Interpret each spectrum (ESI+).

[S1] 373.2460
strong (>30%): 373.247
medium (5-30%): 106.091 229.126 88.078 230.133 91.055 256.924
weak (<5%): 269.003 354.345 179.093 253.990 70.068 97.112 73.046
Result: Small ions: 91.055 C7H7+. No formula scored well. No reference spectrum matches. It comes off at 580 s.

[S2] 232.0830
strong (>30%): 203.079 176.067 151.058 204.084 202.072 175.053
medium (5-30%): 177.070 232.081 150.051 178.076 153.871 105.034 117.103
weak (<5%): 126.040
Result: Precursor loses CH2O to 202.072. No formula scored well. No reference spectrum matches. It comes off at 584 s.

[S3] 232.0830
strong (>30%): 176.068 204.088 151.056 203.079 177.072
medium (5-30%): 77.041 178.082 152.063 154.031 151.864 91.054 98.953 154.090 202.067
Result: Precursor loses CO to 204.088. No formula scored well. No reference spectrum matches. It comes off at 587 s.

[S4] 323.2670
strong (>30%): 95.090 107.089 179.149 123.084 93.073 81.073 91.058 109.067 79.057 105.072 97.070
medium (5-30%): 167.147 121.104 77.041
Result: No formula scored well. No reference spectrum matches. It comes off at 593 s.

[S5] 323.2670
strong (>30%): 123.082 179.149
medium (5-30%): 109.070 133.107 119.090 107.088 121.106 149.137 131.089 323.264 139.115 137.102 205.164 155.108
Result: Small ions: 123.082 C8H11O+. No formula scored well. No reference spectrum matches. It comes off at 594 s.

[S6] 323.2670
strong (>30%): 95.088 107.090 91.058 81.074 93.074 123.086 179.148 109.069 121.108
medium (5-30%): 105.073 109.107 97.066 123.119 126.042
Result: Small ions: 97.066 C6H9O+. No formula scored well. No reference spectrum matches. It comes off at 595 s.

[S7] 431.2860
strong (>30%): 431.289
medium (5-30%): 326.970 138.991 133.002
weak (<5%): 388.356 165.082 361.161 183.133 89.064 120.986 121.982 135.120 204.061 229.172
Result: No formula scored well. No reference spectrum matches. It comes off at 607 s.

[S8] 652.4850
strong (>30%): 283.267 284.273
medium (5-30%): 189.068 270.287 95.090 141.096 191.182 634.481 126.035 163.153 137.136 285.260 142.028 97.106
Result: Best ion formula, uncertain: C37H66NO8+. Much of the strong signal is not assigned to this ion. It comes off at 624 s.

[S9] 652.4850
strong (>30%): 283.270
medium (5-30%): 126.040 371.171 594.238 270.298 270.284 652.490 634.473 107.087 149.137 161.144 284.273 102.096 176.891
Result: Best ion formula, uncertain: C37H66NO8+. Much of the strong signal is not assigned to this ion. It comes off at 626 s.

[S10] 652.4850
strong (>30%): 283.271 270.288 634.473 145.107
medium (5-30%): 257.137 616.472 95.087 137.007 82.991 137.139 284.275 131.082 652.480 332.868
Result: Best ion formula, uncertain: C37H66NO8+. Much of the strong signal is not assigned to this ion. It comes off at 627 s.

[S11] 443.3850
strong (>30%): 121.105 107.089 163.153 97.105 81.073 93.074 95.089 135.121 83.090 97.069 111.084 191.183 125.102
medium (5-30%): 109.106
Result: No formula scored well. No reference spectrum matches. It comes off at 639 s.

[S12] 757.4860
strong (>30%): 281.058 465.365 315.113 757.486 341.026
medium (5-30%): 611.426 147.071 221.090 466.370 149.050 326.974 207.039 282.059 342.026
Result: Best ion formula, uncertain: C35H65N8O10+. This spectrum alone may not be enough to confirm it. It comes off at 643 s.
Assigned peaks: m/z 315.113 C16H11N8+ | m/z 757.486 C35H65N8O10+ (precursor)

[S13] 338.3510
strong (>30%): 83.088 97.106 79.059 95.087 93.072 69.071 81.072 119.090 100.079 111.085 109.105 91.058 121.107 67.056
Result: No formula scored well. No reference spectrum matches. It comes off at 646 s.

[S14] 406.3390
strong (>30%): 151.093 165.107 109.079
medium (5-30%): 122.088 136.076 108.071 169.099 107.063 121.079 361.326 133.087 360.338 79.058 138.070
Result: Small ions: 133.087 C6H13O3+. No formula scored well. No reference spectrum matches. It comes off at 646 s.

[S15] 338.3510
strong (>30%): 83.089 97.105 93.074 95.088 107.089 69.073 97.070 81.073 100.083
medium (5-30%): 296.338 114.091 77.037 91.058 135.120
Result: No formula scored well. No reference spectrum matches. It comes off at 646 s.

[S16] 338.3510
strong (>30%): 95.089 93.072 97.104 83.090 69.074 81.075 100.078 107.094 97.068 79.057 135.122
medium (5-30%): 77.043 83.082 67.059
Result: No formula scored well. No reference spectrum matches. It comes off at 647 s.

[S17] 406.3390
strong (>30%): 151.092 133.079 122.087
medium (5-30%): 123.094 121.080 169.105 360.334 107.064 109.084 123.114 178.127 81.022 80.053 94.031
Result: Precursor loses CH2O2 to 360.334. No formula scored well. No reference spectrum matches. It comes off at 647 s.

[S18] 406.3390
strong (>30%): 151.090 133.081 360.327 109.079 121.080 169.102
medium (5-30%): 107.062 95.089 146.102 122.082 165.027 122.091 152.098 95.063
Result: Small ions: 169.102 C13H13+, 107.062 C6H7N2+. No formula scored well. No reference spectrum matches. It comes off at 650 s.

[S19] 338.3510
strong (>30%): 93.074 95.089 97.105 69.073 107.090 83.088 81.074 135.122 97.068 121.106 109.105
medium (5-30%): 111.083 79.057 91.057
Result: No formula scored well. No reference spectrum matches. It comes off at 650 s.

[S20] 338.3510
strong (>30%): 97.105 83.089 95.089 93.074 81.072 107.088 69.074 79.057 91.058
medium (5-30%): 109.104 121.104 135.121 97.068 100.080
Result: No formula scored well. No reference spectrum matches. It comes off at 653 s.

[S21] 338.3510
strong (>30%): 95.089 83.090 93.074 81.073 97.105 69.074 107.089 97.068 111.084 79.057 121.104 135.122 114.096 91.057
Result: No formula scored well. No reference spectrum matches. It comes off at 654 s.

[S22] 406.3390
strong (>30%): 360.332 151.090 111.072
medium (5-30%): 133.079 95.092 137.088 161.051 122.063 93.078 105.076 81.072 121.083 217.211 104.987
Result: Precursor loses CH2O2 to 360.332. No formula scored well. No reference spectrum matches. It comes off at 657 s.

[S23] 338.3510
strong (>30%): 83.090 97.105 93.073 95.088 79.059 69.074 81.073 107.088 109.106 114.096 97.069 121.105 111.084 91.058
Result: No formula scored well. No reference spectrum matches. It comes off at 659 s.

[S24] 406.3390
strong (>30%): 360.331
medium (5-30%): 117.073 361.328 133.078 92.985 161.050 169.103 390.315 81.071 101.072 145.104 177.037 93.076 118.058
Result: Small ions: 169.103 C13H13+, 101.072 C4H9N2O+. No formula scored well. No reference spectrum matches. It comes off at 659 s.

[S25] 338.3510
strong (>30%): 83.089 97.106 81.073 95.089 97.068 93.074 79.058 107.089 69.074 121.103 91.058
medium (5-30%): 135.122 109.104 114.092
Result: Small ions: 121.103 C9H13+, 114.092 C6H12NO+. No formula scored well. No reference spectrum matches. It comes off at 660 s.

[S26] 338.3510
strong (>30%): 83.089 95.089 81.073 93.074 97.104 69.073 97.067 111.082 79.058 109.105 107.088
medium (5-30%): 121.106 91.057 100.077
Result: No formula scored well. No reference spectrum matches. It comes off at 661 s.

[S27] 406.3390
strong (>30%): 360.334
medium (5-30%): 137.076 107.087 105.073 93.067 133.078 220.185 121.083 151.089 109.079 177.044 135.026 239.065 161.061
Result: Precursor loses CH2O2 to 360.334. No formula scored well. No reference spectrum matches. It comes off at 661 s.

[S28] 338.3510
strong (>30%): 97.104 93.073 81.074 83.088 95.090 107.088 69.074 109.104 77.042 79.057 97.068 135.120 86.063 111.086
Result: No formula scored well. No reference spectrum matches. It comes off at 662 s.

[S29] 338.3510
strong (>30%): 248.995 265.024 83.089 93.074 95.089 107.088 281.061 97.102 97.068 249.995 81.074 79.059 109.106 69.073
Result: Small ions: 97.102 C7H13+. No formula scored well. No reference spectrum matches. It comes off at 663 s.

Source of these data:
Species: Burkholderia glumae
Acquired on: Xevo G2 Q-Tof
Preparation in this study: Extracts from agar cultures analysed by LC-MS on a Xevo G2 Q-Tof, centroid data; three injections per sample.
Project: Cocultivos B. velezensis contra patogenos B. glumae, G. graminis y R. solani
